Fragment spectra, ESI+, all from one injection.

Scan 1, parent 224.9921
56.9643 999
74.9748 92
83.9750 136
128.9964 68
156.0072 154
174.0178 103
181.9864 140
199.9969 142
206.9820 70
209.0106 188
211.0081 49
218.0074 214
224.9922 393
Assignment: Likely calcium adduct ion: CaC5H5N4O4+. Retention time: 2.2 min.

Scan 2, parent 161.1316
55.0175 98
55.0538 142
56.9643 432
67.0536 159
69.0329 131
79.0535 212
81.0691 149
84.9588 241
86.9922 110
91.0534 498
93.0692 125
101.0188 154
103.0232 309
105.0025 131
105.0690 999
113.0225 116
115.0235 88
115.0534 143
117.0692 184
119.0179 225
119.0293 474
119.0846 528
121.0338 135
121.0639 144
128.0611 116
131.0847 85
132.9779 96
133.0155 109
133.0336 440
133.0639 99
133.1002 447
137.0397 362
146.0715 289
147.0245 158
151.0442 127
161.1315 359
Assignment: Composition C12H17+; not identified further. Retention time: 2.1 min.

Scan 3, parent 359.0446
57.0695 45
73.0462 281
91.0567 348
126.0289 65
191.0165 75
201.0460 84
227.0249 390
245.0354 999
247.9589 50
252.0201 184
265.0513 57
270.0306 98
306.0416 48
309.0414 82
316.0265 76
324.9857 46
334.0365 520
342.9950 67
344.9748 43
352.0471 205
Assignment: [2M+Na]+ of C5H4N4O3; best candidate, uncertain: Uric acid, O=c1[nH]c(=O)c2[nH]c(O)nc2[nH]1. Another ion of the same compound would help confirm this. Retention time: 2.2 min.
Assigned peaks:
- 126.0289 C4H4N3O2+
- 191.0165 C5H4N4NaO3+
- 334.0365 C8H7N8NaO6+•

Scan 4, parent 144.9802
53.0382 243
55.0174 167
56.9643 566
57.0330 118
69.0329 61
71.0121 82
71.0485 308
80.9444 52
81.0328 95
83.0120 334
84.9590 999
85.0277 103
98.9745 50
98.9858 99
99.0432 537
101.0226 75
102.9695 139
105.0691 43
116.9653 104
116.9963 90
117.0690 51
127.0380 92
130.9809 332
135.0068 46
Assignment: Neutral losses: C2H2O to 102.9695, C2H4O2 to 84.9590. By mass alone: 83.0120 C4H3O2+. Retention time: 2.1 min.

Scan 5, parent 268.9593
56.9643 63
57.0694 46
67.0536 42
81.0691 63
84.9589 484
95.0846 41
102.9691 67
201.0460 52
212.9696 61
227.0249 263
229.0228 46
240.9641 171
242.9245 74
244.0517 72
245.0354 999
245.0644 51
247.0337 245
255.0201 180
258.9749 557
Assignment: Neutral losses: CO to 240.9641. Retention time: 2.4 min.

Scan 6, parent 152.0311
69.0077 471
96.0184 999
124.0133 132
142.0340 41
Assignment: [M+Na]+ of C5H7NO3; best candidate, uncertain: Pyroglutamic acid, O=C1CCC(C(=O)O)N1. Likely class: Carboxylic acids and derivatives. Another ion of the same compound would help confirm this. Retention time: 2.2 min.

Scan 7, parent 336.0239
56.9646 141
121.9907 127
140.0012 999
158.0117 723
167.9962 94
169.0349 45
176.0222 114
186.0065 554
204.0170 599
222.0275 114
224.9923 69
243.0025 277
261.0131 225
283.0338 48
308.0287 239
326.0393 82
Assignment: Neutral losses: CO to 308.0287. Retention time: 2.2 min.

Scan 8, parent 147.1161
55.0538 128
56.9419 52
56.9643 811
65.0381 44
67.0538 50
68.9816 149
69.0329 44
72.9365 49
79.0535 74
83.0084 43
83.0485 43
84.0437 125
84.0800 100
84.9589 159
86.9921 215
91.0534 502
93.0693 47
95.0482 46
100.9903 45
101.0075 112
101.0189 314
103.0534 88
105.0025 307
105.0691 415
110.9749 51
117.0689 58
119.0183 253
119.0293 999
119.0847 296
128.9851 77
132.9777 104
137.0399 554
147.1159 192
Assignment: Neutral losses: C2H4 to 119.0847, C3H6 to 105.0691, C4H8 to 91.0534. By mass alone: 119.0847 C9H11+, 117.0689 C9H9+, 105.0691 C8H9+, 103.0534 C8H7+, 91.0534 C7H7+, 79.0535 C6H7+, 67.0538 C5H7+, 55.0538 C4H7+. Retention time: 2.1 min.

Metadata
Source: Homo sapiens
Mass spectrometer: Orbitrap Fusion Lumos
Study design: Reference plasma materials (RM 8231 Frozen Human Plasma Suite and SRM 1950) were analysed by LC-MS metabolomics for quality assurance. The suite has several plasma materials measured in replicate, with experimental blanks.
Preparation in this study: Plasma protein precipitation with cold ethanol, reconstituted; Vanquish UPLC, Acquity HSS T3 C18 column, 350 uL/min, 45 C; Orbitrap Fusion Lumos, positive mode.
Extract: cold ethanol protein precipitation
Method: C18 HSS T3, positive mode
Material: plasma (NIST SRM 1950)
Study: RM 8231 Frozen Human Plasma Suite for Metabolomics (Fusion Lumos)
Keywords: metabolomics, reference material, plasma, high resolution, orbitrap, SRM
